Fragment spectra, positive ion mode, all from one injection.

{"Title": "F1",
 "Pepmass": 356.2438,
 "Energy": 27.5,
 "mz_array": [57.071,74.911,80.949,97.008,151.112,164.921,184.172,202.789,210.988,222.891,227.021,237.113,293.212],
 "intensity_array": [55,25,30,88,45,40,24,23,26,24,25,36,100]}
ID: Composition C19H34NO5+; not identified further. It comes off at 91 s.

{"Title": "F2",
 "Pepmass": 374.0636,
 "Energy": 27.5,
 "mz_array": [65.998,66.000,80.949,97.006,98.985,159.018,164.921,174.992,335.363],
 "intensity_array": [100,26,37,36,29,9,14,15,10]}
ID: Likely inorganic or metal-containing ion. A better scan would help confirm this. It comes off at 85 s.

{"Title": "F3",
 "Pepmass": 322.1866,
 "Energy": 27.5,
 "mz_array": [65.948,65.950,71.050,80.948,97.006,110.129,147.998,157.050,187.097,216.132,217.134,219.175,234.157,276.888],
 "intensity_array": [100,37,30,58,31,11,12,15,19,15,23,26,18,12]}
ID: By mass alone: 71.050 C4H7O+. The spectrum may be mixed. It comes off at 88 s.

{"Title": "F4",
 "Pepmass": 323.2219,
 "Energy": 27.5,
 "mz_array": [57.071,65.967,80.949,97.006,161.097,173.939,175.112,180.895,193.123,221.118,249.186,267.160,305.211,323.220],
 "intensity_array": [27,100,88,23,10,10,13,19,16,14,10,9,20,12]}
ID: Best ion formula, uncertain: C19H31O4+. A better scan would help confirm this. Some main peaks are unassigned, so the spectrum may be mixed. The spectrum may be mixed. It comes off at 92 s.

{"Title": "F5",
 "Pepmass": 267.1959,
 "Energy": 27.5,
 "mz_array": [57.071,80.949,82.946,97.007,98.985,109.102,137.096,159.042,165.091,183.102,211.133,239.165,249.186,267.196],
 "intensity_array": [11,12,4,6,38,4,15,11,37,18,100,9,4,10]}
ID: Likely formula C16H26O3 ([M+H]+, ion C16H27O3+). The spectrum may be mixed. It comes off at 91 s.
Peak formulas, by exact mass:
  57.071: C4H9+
  109.102: C8H13+
  137.096: C9H13O+
  165.091: C10H13O2+
  183.102: C10H15O3+ (loss of C6H12)
  211.133: C12H19O3+ (loss of C4H8)
  239.165: C14H23O3+ (loss of C2H4)
  267.196: C16H27O3+ precursor

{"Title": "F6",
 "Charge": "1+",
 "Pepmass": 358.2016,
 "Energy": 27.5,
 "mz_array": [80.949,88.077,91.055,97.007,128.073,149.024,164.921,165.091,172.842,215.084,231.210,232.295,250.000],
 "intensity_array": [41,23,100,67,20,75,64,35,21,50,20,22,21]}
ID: Best ion formula, uncertain: C21H28NO4+. A better scan would help confirm this. Some main peaks are unassigned, so the spectrum may be mixed. It comes off at 89 s.

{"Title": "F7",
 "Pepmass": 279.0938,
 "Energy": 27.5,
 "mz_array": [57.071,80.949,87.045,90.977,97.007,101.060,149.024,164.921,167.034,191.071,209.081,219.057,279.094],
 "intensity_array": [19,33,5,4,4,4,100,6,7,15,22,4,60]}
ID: Best ion formula, uncertain: C18H16OP+. Some main peaks are unassigned, so the spectrum may be mixed. The spectrum may be mixed. It comes off at 90 s.

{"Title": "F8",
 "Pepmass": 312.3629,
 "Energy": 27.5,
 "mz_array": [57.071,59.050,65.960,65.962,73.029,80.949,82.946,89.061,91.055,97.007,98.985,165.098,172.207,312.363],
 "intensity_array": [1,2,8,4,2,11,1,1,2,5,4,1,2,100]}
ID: By mass alone: 172.207 C11H26N+, 91.055 C7H7+, 89.061 C4H9O2+, 73.029 C3H5O2+. It comes off at 90 s.

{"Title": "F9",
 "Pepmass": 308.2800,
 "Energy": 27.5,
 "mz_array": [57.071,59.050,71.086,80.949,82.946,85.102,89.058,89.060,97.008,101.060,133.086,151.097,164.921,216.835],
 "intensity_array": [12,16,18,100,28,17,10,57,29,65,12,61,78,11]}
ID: Likely formula C16H34O4 ([M+NH4]+, ion C16H38NO4+). Likely class: Organooxygen compounds. The spectrum may be mixed. It comes off at 86 s.
Chance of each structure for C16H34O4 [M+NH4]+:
  2-[2-(2-decoxyethoxy)ethoxy]ethanol, CCCCCCCCCCOCCOCCOCCO (0.30)
  2-[2-(2-decan-2-yloxyethoxy)ethoxy]ethanol, CCCCCCCCC(C)OCCOCCOCCO (0.17)
  2-[2-(2-decan-3-yloxyethoxy)ethoxy]ethanol, CCCCCCCC(CC)OCCOCCOCCO (0.03)
  not listed (0.50)
Peak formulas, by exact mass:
  57.071: C4H9+
  59.050: C3H7O+
  71.086: C5H11+
  85.102: C6H13+
  101.060: C5H9O2+
  151.097: C6H15O4+

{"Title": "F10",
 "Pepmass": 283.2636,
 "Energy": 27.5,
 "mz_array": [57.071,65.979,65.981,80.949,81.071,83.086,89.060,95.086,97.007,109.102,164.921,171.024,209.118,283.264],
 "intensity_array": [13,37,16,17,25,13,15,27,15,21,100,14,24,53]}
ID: Likely formula C18H34O2 ([M+H]+, ion C18H35O2+). Some main peaks are unassigned, so the spectrum may be mixed. The spectrum may be mixed. It comes off at 88 s.

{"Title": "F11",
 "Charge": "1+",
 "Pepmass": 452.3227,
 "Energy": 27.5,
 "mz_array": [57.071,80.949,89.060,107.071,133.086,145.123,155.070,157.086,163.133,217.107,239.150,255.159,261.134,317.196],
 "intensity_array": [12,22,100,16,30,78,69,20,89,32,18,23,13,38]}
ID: [M+NH4]+ of C22H42O8, probably Bis[2-(2-butoxyethoxy)ethyl] hexandioate, CCCCOCCOCCOC(=O)CCCCC(=O)OCCOCCOCCCC. It comes off at 88 s.
Chance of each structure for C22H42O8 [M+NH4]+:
  Bis[2-(2-butoxyethoxy)ethyl] hexandioate, CCCCOCCOCCOC(=O)CCCCC(=O)OCCOCCOCCCC (0.71)
  not listed (0.29)
Peak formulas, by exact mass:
  57.071: C4H9+
  89.060: C4H9O2+
  107.071: C4H11O3+
  133.086: C6H13O3+
  145.123: C8H17O2+
  155.070: C8H11O3+
  157.086: C8H13O3+
  163.133: C8H19O3+
  217.107: C10H17O5+
  239.150: C10H23O6+

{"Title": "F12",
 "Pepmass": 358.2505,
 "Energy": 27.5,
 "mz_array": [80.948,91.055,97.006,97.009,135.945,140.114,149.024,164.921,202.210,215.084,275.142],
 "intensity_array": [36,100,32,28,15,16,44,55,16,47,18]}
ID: Best ion formula, uncertain: C19H34NO5+. The selected precursor is its M+2 isotope peak. The spectrum may be mixed. It comes off at 89 s.

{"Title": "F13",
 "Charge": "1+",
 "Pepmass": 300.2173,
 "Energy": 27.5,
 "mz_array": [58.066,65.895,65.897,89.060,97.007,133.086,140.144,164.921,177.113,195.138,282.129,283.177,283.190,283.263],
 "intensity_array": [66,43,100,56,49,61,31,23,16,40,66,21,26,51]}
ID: Composition C16H30NO4+; not identified further. Some main peaks are unassigned, so the spectrum may be mixed. The spectrum may be mixed. It comes off at 84 s.

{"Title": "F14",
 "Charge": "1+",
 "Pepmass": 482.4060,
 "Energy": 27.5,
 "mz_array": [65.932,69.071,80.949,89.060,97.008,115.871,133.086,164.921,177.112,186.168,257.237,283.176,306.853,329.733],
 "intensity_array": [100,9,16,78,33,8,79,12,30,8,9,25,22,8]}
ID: Likely formula C25H52O7 ([M+NH4]+, ion C25H56NO7+). It comes off at 86 s.
Chance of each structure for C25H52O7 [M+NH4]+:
  CCCCCCCCCCCCCOCCOCCOCCOCCOCCOCCO (0.24)
  CCCCCCCCCCCC(C)OCCOCCOCCOCCOCCOCCO (in silico) (0.05)
  not listed (0.71)
Peak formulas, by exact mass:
  69.071: C5H9+
  283.176: C12H27O7+

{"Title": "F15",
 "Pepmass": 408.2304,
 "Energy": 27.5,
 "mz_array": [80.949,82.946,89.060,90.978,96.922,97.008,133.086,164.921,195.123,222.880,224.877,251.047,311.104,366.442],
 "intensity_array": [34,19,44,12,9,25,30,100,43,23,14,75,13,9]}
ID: By mass alone: 133.086 C6H13O3+, 89.060 C4H9O2+. The spectrum may be mixed. It comes off at 91 s.

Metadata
Organism: Homo sapiens
MS platform: Thermo Q Exactive Orbitrap
Time: day 6
Extract: hexane phase
Treatment: adipogenic differentiation cocktail
Method: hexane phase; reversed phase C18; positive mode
Strain: TERT-hWA
Material: Adipocyte spheroids
Dataset: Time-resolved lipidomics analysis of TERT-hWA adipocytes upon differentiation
